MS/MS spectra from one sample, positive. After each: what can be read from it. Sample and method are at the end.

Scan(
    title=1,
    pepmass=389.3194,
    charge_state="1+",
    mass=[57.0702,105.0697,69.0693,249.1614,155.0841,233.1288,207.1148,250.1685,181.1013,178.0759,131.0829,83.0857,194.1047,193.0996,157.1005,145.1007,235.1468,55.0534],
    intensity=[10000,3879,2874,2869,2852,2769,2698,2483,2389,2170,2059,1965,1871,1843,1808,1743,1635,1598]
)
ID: Candidate ion formulas, none certain: C29H41+, score 0.67. Under C29H41+: fragment formulas: 249.1614 C19H21+, 235.1468 C18H19+, 207.1148 C16H15+, 193.0996 C15H13+, 181.1013 C14H13+, 157.1005 C12H13+, 155.0841 C12H11+, 145.1007 C11H13+, 105.0697 C8H9+, 83.0857 C6H11+, 69.0693 C5H9+, 57.0702 C4H9+, 55.0534 C4H7+. Retention 143 s.

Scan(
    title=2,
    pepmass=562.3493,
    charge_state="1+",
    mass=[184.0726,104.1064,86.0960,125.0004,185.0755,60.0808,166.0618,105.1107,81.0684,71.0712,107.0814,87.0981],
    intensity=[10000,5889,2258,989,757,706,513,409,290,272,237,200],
    label=["C5H15NO4P+","C5H14NO+","C5H12N+","C2H6O4P+","","C3H10N+","C5H13NO3P+","","","","",""]
)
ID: Probably PC 20:2, C28H52NO8P, as [M+H]+. (p = 0.82). Retention 149 s.

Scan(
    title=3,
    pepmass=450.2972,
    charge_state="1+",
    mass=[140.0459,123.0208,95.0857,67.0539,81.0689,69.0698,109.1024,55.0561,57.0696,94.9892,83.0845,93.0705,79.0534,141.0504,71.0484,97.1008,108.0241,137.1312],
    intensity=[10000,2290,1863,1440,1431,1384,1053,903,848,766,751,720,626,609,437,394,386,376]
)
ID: By mass alone: 109.1024 C8H13+, 95.0857 C7H11+, 93.0705 C7H9+, 83.0845 C6H11+, 69.0698 C5H9+, 57.0696 C4H9+. Retention 140 s.

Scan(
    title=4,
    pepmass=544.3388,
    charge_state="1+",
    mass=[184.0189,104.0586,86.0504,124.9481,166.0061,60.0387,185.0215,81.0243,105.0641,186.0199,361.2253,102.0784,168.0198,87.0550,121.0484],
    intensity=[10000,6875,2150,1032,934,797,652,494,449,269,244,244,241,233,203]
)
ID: Composition C28H51NO7P+; not identified further. A better scan would help confirm this. Some main peaks are unassigned, so the spectrum may be mixed. Retention 152 s.

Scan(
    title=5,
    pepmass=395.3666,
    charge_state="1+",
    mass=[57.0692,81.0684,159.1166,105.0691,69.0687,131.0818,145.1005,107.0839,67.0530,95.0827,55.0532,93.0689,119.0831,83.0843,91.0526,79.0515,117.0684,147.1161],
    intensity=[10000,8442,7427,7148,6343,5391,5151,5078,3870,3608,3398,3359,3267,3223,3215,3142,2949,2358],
    label=["C4H9+","C6H9+","C12H15+","C8H9+","C5H9+","","C11H13+","C8H11+","C5H7+","","C4H7+","C7H9+","","C6H11+","","","C9H9+","C11H15+"]
)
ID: Ion C29H47+, likely [M+H-2H2O]+ of C29H50O2; structure open. (p = 0.84). Retention 130 s.

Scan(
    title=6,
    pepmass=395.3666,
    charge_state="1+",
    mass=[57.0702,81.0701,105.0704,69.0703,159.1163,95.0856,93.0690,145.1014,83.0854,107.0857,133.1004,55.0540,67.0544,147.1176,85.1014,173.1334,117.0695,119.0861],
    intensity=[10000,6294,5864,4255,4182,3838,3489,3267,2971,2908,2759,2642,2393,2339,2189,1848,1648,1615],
    label=["C4H9+","C6H9+","C8H9+","C5H9+","C12H15+","C7H11+","C7H9+","C11H13+","C6H11+","C8H11+","C10H13+","C4H7+","C5H7+","C11H15+","C6H13+","C13H17+","C9H9+","C9H11+"]
)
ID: Ion C29H47+, likely [M+H-2H2O]+ of C29H50O2; structure open. (p = 0.73). Retention 126 s.

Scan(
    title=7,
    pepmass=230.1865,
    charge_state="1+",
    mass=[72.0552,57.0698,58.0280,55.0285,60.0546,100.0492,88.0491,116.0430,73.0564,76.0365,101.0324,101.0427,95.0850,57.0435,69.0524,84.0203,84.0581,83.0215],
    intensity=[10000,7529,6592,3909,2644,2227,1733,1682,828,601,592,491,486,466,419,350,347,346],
    label=["","C4H9+","C2H4NO+","C2H3N2+","","C3H6N3O+","","","","","","","C7H11+","C2H5N2+","","","",""]
)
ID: Ion C11H24N3O2+, likely [M+H]+ of C11H23N3O2; structure open. (p = 0.76). Retention 124 s.
Candidates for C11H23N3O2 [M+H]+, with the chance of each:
- octyl 2-(diaminomethylideneamino)acetate, CCCCCCCCOC(=O)CN=C(N)N, p=0.16
- other, p=0.84

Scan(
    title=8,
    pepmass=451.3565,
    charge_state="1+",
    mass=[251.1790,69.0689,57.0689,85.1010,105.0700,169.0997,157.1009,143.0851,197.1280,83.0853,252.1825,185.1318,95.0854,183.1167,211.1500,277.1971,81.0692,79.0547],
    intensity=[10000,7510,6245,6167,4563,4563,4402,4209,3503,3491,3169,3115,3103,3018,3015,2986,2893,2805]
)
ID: Candidate ion formulas, none certain: C31H47O2+, score 0.67. Under C31H47O2+: fragment formulas: 277.1971 C21H25+, 251.1790 C19H23+, 185.1318 C14H17+, 183.1167 C14H15+, 169.0997 C13H13+, 157.1009 C12H13+, 143.0851 C11H11+, 105.0700 C8H9+, 95.0854 C7H11+, 85.1010 C6H13+, 83.0853 C6H11+, 81.0692 C6H9+, 79.0547 C6H7+, 69.0689 C5H9+, 57.0689 C4H9+. Retention 114 s.

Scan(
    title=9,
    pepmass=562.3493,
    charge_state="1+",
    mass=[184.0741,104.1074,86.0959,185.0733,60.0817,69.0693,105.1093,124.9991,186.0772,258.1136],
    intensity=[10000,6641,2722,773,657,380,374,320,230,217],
    label=["","C5H14NO+","C5H12N+","","C3H10N+","","","","",""]
)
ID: Probably PC 20:2, C28H52NO8P, as [M+H]+. (p = 0.82). Retention 148 s.

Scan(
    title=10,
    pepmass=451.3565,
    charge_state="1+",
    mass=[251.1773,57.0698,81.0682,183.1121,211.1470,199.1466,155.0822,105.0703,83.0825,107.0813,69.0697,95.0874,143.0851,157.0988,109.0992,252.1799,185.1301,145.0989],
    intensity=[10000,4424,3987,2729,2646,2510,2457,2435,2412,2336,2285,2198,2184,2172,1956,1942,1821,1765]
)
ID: By mass alone: 105.0703 C8H9+, 69.0697 C5H9+, 57.0698 C4H9+. Retention 116 s.

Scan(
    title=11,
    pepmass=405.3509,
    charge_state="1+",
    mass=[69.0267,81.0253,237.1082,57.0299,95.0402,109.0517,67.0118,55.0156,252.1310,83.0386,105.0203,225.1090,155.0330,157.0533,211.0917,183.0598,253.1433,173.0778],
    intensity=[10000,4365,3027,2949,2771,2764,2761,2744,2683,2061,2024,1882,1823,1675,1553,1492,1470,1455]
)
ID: Composition C30H45+; not identified further. A better scan would help confirm this. Some main peaks are unassigned, so the spectrum may be mixed. Retention 131 s.

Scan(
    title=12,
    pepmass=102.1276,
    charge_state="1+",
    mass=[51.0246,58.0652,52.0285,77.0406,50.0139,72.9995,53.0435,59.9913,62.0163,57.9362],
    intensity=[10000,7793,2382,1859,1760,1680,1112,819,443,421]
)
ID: Composition C6H16N+; not identified further. A better scan would help confirm this. Some main peaks are unassigned, so the spectrum may be mixed. Retention 138 s.

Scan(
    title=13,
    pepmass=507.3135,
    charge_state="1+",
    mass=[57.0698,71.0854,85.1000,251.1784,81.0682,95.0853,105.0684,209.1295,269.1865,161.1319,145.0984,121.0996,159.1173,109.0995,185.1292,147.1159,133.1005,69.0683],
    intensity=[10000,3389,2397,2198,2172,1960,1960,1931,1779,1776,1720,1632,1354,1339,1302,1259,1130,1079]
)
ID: By mass alone: 159.1173 C12H15+, 95.0853 C7H11+, 85.1000 C6H13+, 71.0854 C5H11+, 69.0683 C5H9+, 57.0698 C4H9+. Retention 114 s.

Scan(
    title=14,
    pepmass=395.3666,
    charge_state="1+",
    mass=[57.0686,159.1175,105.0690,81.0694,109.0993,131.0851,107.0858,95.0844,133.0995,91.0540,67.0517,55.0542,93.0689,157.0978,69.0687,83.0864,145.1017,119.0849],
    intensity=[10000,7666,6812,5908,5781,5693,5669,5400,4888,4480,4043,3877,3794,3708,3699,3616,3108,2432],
    label=["C4H9+","C12H15+","C8H9+","C6H9+","","C10H11+","C8H11+","C7H11+","","C7H7+","","C4H7+","C7H9+","","C5H9+","C6H11+","C11H13+","C9H11+"]
)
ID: Ion C29H47+, likely [M+H-2H2O]+ of C29H50O2; structure open. Likely class: Steroids and steroid derivatives. (p = 0.84). Retention 133 s.

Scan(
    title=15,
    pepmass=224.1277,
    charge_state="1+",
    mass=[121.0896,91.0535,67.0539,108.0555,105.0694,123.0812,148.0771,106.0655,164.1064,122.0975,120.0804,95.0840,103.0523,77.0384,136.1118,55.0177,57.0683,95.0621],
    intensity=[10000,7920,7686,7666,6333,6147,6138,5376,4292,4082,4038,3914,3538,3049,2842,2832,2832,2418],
    label=["","C7H7+","C5H7+","","C8H9+","C8H11O+","","C7H8N+","C10H14NO+ (loss of C2H4O2)","C8H12N+","C8H10N+","C7H11+","","C6H5+","C9H14N+ (loss of C3H4O3)","C3H3O+","",""]
)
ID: Tentative composition C12H18NO3+. (p = 0.81). Retention 133 s.

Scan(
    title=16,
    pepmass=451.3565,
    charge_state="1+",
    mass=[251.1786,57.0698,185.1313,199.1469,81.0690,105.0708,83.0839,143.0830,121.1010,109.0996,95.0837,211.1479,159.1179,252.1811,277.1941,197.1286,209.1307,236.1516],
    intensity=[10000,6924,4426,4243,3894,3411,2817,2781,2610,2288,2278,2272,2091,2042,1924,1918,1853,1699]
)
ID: By mass alone: 121.1010 C9H13+, 105.0708 C8H9+, 83.0839 C6H11+, 57.0698 C4H9+. Retention 114 s.

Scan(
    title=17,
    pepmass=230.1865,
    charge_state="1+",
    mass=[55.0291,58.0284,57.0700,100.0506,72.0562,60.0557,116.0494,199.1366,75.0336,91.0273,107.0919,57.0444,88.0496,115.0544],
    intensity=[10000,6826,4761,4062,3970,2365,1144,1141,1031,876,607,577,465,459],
    label=["C2H3N2+","C2H4NO+","C4H9+","C3H6N3O+","","","C8H6N+","","","","","C2H5N2+","","C9H7+"]
)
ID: Ion C11H24N3O2+, likely [M+H]+ of C11H23N3O2; structure open. (p = 0.75). Retention 126 s.
Candidates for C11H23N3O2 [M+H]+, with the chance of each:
- octyl 2-(diaminomethylideneamino)acetate, CCCCCCCCOC(=O)CN=C(N)N, p=0.16
- other, p=0.84

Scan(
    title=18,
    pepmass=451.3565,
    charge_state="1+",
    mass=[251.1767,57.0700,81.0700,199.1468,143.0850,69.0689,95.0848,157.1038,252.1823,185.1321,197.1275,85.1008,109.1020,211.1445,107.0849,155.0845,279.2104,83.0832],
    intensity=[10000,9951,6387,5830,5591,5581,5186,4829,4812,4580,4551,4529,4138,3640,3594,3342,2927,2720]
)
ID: By mass alone: 109.1020 C8H13+, 85.1008 C6H13+, 81.0700 C6H9+, 69.0689 C5H9+, 57.0700 C4H9+. Retention 111 s.

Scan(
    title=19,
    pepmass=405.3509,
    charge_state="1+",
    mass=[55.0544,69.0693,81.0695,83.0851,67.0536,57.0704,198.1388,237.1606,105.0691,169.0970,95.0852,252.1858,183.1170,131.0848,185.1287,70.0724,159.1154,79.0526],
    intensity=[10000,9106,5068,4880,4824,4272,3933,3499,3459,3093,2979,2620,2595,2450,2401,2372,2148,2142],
    label=["C4H7+","C5H9+","C6H9+","C6H11+","C5H7+","C4H9+","","","C8H9+","","C7H11+","","C14H15+","C10H11+","","","C12H15+","C6H7+"]
)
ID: Composition C30H45+; not identified further. A better scan would help confirm this. (p = 0.92). Retention 129 s.

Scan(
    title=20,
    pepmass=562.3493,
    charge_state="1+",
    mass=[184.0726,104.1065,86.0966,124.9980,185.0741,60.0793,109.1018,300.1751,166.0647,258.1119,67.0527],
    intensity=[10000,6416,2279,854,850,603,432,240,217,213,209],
    label=["C5H15NO4P+","C5H14NO+","C5H12N+","","","C3H10N+","C8H13+","","","",""]
)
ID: Probably PC 20:2, C28H52NO8P, as [M+H]+. (p = 0.82). Retention 150 s.

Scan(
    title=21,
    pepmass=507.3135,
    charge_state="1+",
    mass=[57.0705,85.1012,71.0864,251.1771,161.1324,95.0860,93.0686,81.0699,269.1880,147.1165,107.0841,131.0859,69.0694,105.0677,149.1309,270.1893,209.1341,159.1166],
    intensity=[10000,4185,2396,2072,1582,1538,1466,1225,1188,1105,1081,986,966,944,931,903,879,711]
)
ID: By mass alone: 161.1324 C12H17+, 159.1166 C12H15+, 131.0859 C10H11+, 95.0860 C7H11+, 85.1012 C6H13+, 81.0699 C6H9+, 71.0864 C5H11+, 69.0694 C5H9+, 57.0705 C4H9+. Retention 114 s.

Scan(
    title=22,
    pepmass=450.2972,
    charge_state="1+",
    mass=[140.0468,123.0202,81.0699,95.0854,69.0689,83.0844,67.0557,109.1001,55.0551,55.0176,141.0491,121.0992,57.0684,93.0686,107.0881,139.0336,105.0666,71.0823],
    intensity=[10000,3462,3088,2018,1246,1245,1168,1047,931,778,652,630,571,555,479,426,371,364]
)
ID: By mass alone: 95.0854 C7H11+, 83.0844 C6H11+, 81.0699 C6H9+, 69.0689 C5H9+, 57.0684 C4H9+, 55.0551 C4H7+, 55.0176 C3H3O+. Retention 144 s.

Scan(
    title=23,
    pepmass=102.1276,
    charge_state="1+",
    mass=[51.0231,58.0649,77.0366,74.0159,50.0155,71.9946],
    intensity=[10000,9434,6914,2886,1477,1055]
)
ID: Ion C6H16N+, likely [M+H]+ of C6H15N; structure open. Retention 140 s.

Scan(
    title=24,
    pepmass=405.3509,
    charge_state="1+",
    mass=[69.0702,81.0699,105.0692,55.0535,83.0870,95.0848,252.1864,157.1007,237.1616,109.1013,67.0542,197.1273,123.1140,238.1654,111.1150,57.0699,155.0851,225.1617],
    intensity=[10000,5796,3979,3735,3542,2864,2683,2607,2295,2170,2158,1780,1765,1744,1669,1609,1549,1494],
    label=["C5H9+","C6H9+","C8H9+","C4H7+","","C7H11+","","C12H13+","C18H21+","C8H13+","C5H7+","","","","","C4H9+","C12H11+","C17H21+"]
)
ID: Composition C30H45+; not identified further. A better scan would help confirm this. (p = 0.92). Retention 127 s.

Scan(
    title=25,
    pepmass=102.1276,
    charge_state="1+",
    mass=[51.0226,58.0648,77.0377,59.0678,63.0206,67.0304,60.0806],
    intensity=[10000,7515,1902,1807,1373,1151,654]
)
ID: Ion C6H16N+, likely [M+H]+ of C6H15N; structure open. Retention 140 s.

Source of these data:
Species named by the depositors: Marine sponges, algae and tunicates
Study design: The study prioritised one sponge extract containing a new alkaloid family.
Method: UPLC-QTOF MS/MS, Agilent 6545
Extract: n-BuOH partition of EtOH extract
Material: marine sponge n-BuOH extract
Dataset: Marine Specimens Lab
Accession: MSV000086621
